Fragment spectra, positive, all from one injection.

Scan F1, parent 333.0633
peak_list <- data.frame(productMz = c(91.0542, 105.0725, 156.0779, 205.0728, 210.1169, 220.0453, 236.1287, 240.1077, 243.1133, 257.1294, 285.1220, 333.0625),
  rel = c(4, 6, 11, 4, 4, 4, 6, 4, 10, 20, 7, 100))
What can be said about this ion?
Composition C12H14N4NaO4S+; not identified further. This ion alone may not settle the call. tR 233 s.

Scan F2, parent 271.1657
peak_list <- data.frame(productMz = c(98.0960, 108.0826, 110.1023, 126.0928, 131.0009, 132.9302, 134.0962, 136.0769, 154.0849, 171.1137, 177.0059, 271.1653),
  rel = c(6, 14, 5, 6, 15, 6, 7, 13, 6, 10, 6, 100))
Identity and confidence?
Tentative composition C13H23N2O4+. A better scan would help confirm this. tR 124 s.

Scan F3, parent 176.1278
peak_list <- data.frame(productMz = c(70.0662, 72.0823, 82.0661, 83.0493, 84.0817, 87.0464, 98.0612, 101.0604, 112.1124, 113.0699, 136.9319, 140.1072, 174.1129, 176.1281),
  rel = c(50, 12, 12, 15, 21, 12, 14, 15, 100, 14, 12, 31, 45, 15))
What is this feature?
Tentative composition C8H18NO3+. tR 15 s.
Annotated peaks: m/z 176.1281 C8H18NO3+ (precursor) | m/z 140.1072 C8H14NO+ | m/z 112.1124 C7H14N+ | m/z 101.0604 C5H9O2+ | m/z 98.0612 C5H8NO+ | m/z 84.0817 C5H10N+ | m/z 83.0493 C5H7O+ | m/z 82.0661 C5H8N+ | m/z 70.0662 C4H8N+

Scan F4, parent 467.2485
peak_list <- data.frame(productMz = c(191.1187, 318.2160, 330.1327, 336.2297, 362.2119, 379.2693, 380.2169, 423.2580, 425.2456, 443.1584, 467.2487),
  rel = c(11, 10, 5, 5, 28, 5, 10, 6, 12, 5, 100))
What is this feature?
Tentative composition C22H35N4O7+. A better scan would help confirm this. tR 153 s.

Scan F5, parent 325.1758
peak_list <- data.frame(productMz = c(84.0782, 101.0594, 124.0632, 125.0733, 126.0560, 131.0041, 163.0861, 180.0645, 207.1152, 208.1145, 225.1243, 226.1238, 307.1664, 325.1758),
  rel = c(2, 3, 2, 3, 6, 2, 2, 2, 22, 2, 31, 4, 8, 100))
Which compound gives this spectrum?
Tentative composition C16H25N2O5+. This spectrum alone may not be enough to confirm it. tR 165 s.
Annotated peaks: m/z 325.1758 C16H25N2O5+ (precursor) | m/z 307.1664 C16H23N2O4+ | m/z 226.1238 C15H16NO+ | m/z 225.1243 C11H17N2O3+ | m/z 163.0861 C9H11N2O+ | m/z 126.0560 C6H8NO2+ | m/z 101.0594 C5H9O2+

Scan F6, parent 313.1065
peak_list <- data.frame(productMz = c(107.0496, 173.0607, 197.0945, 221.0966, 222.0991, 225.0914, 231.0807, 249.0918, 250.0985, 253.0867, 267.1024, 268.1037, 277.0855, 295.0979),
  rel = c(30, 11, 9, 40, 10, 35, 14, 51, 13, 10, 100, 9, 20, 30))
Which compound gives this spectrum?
Ion C18H17O5+, likely [M+H]+ of C18H16O5; structure open. tR 220 s.
Annotated peaks: m/z 295.0979 C18H15O4+ | m/z 267.1024 C17H15O3+ | m/z 253.0867 C16H13O3+ | m/z 249.0918 C17H13O2+ | m/z 231.0807 C17H11O+ | m/z 225.0914 C15H13O2+ | m/z 221.0966 C16H13O+ | m/z 173.0607 C11H9O2+ | m/z 107.0496 C7H7O+

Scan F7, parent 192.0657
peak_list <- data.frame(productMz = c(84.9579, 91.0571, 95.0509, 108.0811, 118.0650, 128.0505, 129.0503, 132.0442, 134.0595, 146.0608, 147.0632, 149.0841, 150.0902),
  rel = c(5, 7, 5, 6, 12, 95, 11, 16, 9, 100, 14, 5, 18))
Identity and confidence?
Likely (2-oxo-2,3-dihydro-1H-indol-3-yl)acetic acid, O=C(O)CC1C(O)=Nc2ccccc21 (C10H9NO3, [M+H]+). Class: Indoles and derivatives. tR 152 s.
Annotated peaks: m/z 146.0608 C9H8NO+ | m/z 134.0595 C8H8NO+ | m/z 132.0442 C8H6NO+ | m/z 128.0505 C9H6N+ | m/z 118.0650 C8H8N+ | m/z 108.0811 C7H10N+
Chance of each structure for C10H9NO3 [M+H]+: (2-oxo-2,3-dihydro-1H-indol-3-yl)acetic acid, O=C(O)CC1C(O)=Nc2ccccc21 (0.87) | none of these (0.13)

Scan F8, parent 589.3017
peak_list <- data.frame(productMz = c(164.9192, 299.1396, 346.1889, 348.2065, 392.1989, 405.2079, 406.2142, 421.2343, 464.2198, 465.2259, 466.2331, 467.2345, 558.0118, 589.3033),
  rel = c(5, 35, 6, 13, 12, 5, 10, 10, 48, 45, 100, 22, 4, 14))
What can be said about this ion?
Ion C33H41N4O6+, likely [M+H]+ of C33H40N4O6; structure open. tR 278 s.
Annotated peaks: m/z 589.3033 C33H41N4O6+ (precursor) | m/z 465.2259 C26H31N3O5+• | m/z 464.2198 C26H30N3O5+ | m/z 421.2343 C22H33N2O6+ | m/z 406.2142 C24H28N3O3+ | m/z 405.2079 C26H29O4+ | m/z 392.1989 C23H26N3O3+ | m/z 348.2065 C19H28N2O4+• | m/z 299.1396 C17H19N2O3+
Chance of each structure for C33H40N4O6 [M+H]+: CC=C1C(=CC2=NC(=Cc3[nH]c(CC4NC(=O)C(CC)=C4C)c(C)c3CCC(=O)O)C(CCC(=O)O)=C2C)NC(=O)C1C (in silico) (0.13) | none of these (0.87)

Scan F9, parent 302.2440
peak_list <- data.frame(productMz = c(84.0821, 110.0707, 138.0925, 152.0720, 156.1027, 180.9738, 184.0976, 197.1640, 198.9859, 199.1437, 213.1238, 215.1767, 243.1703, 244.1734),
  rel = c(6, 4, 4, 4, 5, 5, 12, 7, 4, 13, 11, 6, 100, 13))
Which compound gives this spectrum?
Tentative composition C15H32N3O3+. A better scan would help confirm this. tR 14 s.
Annotated peaks: m/z 243.1703 C12H23N2O3+ | m/z 215.1767 C11H23N2O2+ | m/z 199.1437 C10H19N2O2+ | m/z 156.1027 C8H14NO2+ | m/z 152.0720 C8H10NO2+ | m/z 138.0925 C8H12NO+ | m/z 110.0707 C5H8N3+

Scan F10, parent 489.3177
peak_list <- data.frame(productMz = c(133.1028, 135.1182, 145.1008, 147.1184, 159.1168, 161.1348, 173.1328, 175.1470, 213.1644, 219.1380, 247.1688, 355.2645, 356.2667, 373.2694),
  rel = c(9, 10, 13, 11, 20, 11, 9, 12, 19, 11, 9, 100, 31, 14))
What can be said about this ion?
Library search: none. No formula scored well. By mass alone: 173.1328 C13H17+, 159.1168 C12H15+. tR 273 s.

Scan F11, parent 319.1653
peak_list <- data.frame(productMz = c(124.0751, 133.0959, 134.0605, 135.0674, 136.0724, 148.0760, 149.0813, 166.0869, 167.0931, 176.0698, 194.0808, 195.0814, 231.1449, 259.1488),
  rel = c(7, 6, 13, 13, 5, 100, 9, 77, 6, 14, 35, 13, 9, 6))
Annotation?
Ion C17H23N2O4+, likely [M+H]+ of C17H22N2O4; structure open. tR 228 s.
Annotated peaks: m/z 194.0808 C10H12NO3+ | m/z 166.0869 C9H12NO2+ | m/z 148.0760 C9H10NO+ | m/z 135.0674 C8H9NO+• | m/z 134.0605 C8H8NO+ | m/z 124.0751 C7H10NO+

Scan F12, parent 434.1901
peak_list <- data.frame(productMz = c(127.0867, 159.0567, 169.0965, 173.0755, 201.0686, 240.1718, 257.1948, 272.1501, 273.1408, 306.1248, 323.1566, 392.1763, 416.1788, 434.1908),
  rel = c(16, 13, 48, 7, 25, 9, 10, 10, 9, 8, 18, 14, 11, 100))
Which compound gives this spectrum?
Ion C17H32N5O4S2+, likely [M+H]+ of C17H31N5O4S2; structure open. A better scan would help confirm this. tR 25 s.
Annotated peaks: m/z 434.1908 C17H32N5O4S2+ (precursor) | m/z 416.1788 C17H30N5O3S2+ | m/z 306.1248 C10H20N5O4S+ | m/z 272.1501 C14H26NS2+ | m/z 240.1718 C12H22N3O2+ | m/z 201.0686 C6H11N5OS+• | m/z 173.0755 C7H13N2OS+ | m/z 169.0965 C6H11N5O+• | m/z 127.0867 C6H11N2O+

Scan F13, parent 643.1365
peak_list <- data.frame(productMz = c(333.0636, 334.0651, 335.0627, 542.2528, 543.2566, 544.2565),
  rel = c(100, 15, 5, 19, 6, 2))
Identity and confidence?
Tentative composition C24H28N8NaO8S2+. A better scan would help confirm this. tR 233 s.

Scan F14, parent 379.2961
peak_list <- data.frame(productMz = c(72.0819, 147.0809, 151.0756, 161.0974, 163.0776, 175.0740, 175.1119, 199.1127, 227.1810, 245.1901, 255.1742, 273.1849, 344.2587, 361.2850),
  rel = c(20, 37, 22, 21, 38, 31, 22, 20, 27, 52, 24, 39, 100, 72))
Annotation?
Tentative composition C22H39N2O3+. tR 290 s.
Annotated peaks: m/z 361.2850 C22H37N2O2+ | m/z 344.2587 C22H34NO2+ | m/z 245.1901 C17H25O+ | m/z 199.1127 C14H15O+ | m/z 175.1119 C12H15O+ | m/z 161.0974 C11H13O+ | m/z 151.0756 C9H11O2+ | m/z 147.0809 C10H11O+ | m/z 72.0819 C4H10N+

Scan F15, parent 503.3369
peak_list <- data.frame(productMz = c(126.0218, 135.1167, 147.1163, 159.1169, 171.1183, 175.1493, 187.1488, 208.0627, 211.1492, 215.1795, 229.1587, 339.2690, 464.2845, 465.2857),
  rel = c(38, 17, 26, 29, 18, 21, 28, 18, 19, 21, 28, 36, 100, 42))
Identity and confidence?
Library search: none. No formula scored well. By mass alone: 159.1169 C12H15+, 135.1167 C10H15+. tR 294 s.

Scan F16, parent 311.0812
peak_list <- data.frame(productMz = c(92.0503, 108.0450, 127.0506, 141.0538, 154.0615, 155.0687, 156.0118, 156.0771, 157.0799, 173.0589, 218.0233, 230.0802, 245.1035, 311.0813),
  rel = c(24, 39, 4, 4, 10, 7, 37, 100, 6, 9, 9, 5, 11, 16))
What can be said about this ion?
Likely Sulfadimethoxine, COc1cc(NS(=O)(=O)c2ccc(N)cc2)nc(OC)n1 (C12H14N4O4S, [M+H]+). tR 232 s.
Annotated peaks: m/z 311.0813 C12H15N4O4S+ (precursor) | m/z 245.1035 C12H13N4O2+ | m/z 218.0233 C6H8N3O4S+ | m/z 156.0771 C6H10N3O2+ | m/z 156.0118 C6H6NO2S+ | m/z 154.0615 C6H8N3O2+ | m/z 108.0450 C6H6NO+ | m/z 92.0503 C6H6N+
Chance of each structure for C12H14N4O4S [M+H]+: Sulfadimethoxine, COc1cc(NS(=O)(=O)c2ccc(N)cc2)nc(OC)n1 (0.79) | sulphamoprine, COc1cc(OC)nc(NS(=O)(=O)c2ccc(N)cc2)n1 (0.09) | Sulfadoxine, COc1ncnc(NS(=O)(=O)c2ccc(N)cc2)c1OC (0.05) | none of these (0.07)

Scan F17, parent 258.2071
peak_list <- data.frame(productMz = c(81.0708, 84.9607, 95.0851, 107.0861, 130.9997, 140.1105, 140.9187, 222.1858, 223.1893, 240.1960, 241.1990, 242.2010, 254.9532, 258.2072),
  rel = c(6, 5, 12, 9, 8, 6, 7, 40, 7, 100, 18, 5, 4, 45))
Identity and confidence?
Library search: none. Candidate ion formulas, none certain: C14H28NO3+ 0.90. If right, neutral C14H27NO3, [M+H]+. Assuming C14H28NO3+: peaks explained: 240.1960 C14H26NO2+, 222.1858 C14H24NO+, 107.0861 C8H11+, 95.0851 C7H11+, 81.0708 C6H9+. Neutral losses: H2O to 240.1960, 2 H2O to 222.1858. tR 178 s.

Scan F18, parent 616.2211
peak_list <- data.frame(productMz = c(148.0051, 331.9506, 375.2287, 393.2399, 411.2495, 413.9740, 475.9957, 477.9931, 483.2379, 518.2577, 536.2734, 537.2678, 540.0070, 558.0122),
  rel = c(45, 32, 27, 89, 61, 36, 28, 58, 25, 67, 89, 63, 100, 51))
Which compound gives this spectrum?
Ion C26H43NNaO10S2+, likely [M+Na]+ of C26H43NO10S2; structure open. tR 226 s.

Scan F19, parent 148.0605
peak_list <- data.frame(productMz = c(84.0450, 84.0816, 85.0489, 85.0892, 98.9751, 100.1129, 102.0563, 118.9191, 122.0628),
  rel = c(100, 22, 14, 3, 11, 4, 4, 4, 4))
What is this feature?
Tentative composition C5H10NO4+. This spectrum alone may not be enough to confirm it. tR 16 s.
Annotated peaks: m/z 84.0450 C4H6NO+
Chance of each structure for C5H9NO4 [M+H]+: glutamic acid, NC(CCC(=O)O)C(=O)O (0.52) | none of these (0.48)

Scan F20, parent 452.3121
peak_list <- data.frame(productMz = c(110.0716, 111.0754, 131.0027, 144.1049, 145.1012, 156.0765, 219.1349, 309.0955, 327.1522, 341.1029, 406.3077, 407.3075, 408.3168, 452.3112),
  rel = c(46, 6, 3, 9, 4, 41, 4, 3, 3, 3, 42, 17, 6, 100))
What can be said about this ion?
Tentative composition C24H42N3O5+. A better scan would help confirm this. tR 257 s.
Annotated peaks: m/z 452.3112 C24H42N3O5+ (precursor) | m/z 406.3077 C23H40N3O3+ | m/z 219.1349 C9H19N2O4+ | m/z 156.0765 C6H10N3O2+ | m/z 145.1012 C11H13+ | m/z 110.0716 C5H8N3+
Chance of each structure for C24H41N3O5 [M+H]+: O=C(O)CCCCCCCCCCCCCCCCC(=O)NC(Cc1cnc[nH]1)C(=O)O (in silico) (0.14) | none of these (0.86)

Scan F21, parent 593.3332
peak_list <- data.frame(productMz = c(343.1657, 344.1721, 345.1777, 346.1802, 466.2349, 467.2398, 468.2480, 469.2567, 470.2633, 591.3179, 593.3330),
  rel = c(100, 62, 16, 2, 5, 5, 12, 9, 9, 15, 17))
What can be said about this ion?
Ion C33H45N4O6+, likely [M+H]+ of C33H44N4O6; structure open. tR 249 s.

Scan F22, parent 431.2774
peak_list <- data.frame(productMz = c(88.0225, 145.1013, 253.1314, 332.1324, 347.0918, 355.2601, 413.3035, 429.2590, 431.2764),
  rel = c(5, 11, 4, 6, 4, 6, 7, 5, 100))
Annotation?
Tentative composition C24H40NaO5+. tR 288 s.

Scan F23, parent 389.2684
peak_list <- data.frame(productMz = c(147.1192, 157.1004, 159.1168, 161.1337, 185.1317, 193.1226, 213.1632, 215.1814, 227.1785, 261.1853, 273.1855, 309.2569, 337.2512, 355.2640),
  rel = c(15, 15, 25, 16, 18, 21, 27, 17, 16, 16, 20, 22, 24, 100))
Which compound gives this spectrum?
Composition C24H37O4+; not identified further. A better scan would help confirm this. tR 273 s.

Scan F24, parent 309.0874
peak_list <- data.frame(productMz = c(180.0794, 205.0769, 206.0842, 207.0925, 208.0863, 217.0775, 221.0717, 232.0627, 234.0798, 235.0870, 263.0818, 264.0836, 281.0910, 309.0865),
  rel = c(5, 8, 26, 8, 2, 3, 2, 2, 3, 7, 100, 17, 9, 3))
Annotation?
Likely Flazin, O=C(O)c1cc2c([nH]c3ccccc32)c(-c2ccc(CO)o2)n1 (C17H12N2O4, [M+H]+). Class: Harmala alkaloids. tR 244 s.
Annotated peaks: m/z 309.0865 C17H13N2O4+ (precursor) | m/z 263.0818 C16H11N2O2+ | m/z 235.0870 C15H11N2O+ | m/z 207.0925 C14H11N2+ | m/z 206.0842 C14H10N2+• | m/z 205.0769 C14H9N2+
Chance of each structure for C17H12N2O4 [M+H]+: Flazin, O=C(O)c1cc2c([nH]c3ccccc32)c(-c2ccc(CO)o2)n1 (0.81) | none of these (0.19)

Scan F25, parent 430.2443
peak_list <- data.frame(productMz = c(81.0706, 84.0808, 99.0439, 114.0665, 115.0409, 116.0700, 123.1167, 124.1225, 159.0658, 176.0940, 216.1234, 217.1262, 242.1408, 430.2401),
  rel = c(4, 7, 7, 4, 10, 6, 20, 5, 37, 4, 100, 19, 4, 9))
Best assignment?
Likely COC(=O)CCC(=O)OCCN1C(C)(C)CC(OC(=O)CCC(=O)OC)CC1(C)C (C21H35NO8, [M+H]+). tR 205 s.
Annotated peaks: m/z 430.2401 C21H36NO8+ (precursor) | m/z 216.1234 C10H18NO4+ | m/z 159.0658 C7H11O4+ | m/z 123.1167 C9H15+ | m/z 116.0700 C5H10NO2+ | m/z 99.0439 C5H7O2+ | m/z 84.0808 C5H10N+ tetrahydropyridinium (piperidine type)
Chance of each structure for C21H35NO8 [M+H]+: COC(=O)CCC(=O)OCCN1C(C)(C)CC(OC(=O)CCC(=O)OC)CC1(C)C (0.78) | none of these (0.22)

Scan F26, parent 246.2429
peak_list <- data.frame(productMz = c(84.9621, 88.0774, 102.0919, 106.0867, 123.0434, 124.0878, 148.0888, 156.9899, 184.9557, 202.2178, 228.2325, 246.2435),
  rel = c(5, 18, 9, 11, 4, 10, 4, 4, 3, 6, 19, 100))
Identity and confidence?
Tentative composition C14H32NO2+. A better scan would help confirm this. tR 272 s.

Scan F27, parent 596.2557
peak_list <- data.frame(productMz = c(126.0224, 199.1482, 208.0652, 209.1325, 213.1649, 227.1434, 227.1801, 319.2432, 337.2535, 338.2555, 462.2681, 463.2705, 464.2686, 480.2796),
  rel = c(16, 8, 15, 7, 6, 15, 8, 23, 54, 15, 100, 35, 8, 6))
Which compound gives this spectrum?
Composition C26H46NO10S2+; not identified further. tR 234 s.

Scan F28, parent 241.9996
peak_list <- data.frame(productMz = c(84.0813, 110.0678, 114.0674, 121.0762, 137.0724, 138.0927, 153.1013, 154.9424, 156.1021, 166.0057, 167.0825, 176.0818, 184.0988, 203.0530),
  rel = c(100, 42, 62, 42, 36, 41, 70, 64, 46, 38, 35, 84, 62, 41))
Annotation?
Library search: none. No formula scored well. tR 13 s.

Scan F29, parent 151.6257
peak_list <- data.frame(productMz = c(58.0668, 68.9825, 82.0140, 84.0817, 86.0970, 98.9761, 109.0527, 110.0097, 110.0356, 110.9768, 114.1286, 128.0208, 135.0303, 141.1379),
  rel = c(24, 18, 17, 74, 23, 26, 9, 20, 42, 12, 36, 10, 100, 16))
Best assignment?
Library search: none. No formula scored well. tR 14 s.

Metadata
Sample origin: Mus musculus
Mass spectrometer: maXis
Treatment: activating DREADD virus with C21
Material: feces
Genotype: TH-Cre
Time: before C21
Keywords: mouse, enteric nervous system
